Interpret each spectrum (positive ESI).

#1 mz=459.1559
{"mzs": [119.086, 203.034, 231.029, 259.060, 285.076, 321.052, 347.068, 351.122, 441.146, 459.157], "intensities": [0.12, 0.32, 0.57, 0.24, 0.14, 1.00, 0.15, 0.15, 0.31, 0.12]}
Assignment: Losses from the precursor: H2O to 441.146. Tentative formulas, best first: C24H28O7P+ 0.67; C26H23N2O6+ 0.24. Under C24H28O7P+: peaks explained: 441.146 C24H26O6P+, 347.068 C17H16O6P+, 321.052 C15H14O6P+, 119.086 C9H11+. Retention 528 s.

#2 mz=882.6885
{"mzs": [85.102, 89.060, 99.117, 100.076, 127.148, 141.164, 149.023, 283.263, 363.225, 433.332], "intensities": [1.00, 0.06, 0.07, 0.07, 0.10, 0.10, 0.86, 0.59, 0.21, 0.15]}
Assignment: Ion C54H92NO8+, likely [2M+NH4]+ of C27H44O4; structure open. Another ion of the same compound would help confirm this. Confidence 0.77. Retention 521 s.
Fragment ions: 85.102 = C6H13+; 99.117 = C7H15+; 100.076 = C5H10NO+; 127.148 = C9H19+; 141.164 = C10H21+; 149.023 = C8H5O3+; 283.263 = C18H35O2+; 433.332 = C27H45O4+

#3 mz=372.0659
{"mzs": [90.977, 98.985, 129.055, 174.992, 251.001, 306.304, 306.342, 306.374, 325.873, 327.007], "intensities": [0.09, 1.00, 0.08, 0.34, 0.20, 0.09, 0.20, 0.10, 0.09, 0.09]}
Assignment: Likely inorganic or metal-containing ion. This scan alone may not settle the call. Confidence 0.69. Retention 612 s.

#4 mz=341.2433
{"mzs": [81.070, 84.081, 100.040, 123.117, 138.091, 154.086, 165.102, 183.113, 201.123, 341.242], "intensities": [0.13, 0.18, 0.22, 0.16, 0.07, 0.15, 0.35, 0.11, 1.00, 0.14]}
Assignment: Ion C18H33N2O4+, likely [M+H]+ of C18H32N2O4; structure open. Confidence 0.83. Retention 513 s.
Fragment ions: 81.070 = C6H9+; 84.081 = C5H10N+; 100.040 = C4H6NO2+; 123.117 = C9H15+; 138.091 = C8H12NO+; 154.086 = C8H12NO2+; 165.102 = C9H13N2O+; 183.113 = C9H15N2O2+; 201.123 = C9H17N2O3+; 341.242 = C18H33N2O4+ precursor

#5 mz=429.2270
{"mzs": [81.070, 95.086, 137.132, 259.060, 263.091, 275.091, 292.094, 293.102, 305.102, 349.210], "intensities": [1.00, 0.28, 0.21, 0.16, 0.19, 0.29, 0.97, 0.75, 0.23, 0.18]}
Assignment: Tentative formulas, best first: C25H33O6+ 0.50. Under C25H33O6+: fragment formulas: 305.102 C16H17O6+, 293.102 C15H17O6+, 275.091 C15H15O5+, 263.091 C14H15O5+, 259.060 C14H11O5+, 137.132 C10H17+, 95.086 C7H11+, 81.070 C6H9+. Retention 524 s.

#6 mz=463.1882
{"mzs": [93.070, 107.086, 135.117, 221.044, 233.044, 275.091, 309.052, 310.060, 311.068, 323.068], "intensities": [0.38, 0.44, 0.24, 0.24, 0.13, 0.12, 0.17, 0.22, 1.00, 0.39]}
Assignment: Tentative formulas, best first: C24H32O7P+ 0.42; C26H27N2O6+ 0.16. Retention 524 s.

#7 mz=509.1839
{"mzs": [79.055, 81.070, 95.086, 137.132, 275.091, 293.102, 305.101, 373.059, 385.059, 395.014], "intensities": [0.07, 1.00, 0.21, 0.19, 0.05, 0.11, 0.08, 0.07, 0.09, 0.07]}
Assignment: Tentative formulas, best first: C28H29O9+ 0.18; C25H33O9S+ 0.12. Retention 530 s.

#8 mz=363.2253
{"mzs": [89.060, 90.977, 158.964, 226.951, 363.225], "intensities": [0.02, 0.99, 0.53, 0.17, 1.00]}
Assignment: The ion is C18H32N2NaO4+. Another ion of the same compound would help confirm this. Some main peaks are unassigned, so the spectrum may be mixed. Retention 532 s.

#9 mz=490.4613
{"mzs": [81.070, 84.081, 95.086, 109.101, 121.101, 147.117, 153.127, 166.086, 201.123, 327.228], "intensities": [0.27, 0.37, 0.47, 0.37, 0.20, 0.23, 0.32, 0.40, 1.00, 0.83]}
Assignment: Small ions: 84.081 C5H10N+. Possible markers: 84.081 (lysine or pipecolate immonium). Retention 511 s.

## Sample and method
Organisms in the study include: Streptomyces, Micromonospora, Actinomadura, Verrucosispora
Acquired on: Q Exactive
Study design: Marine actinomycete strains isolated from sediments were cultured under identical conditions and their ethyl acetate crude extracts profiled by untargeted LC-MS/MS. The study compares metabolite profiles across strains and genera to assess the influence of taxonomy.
Time: 7 days
Method: Q Exactive, C18, positive mode
Medium: medium A1
Material: bacterial culture crude extract
Strain: PTE-009
Extract: ethyl acetate
Study: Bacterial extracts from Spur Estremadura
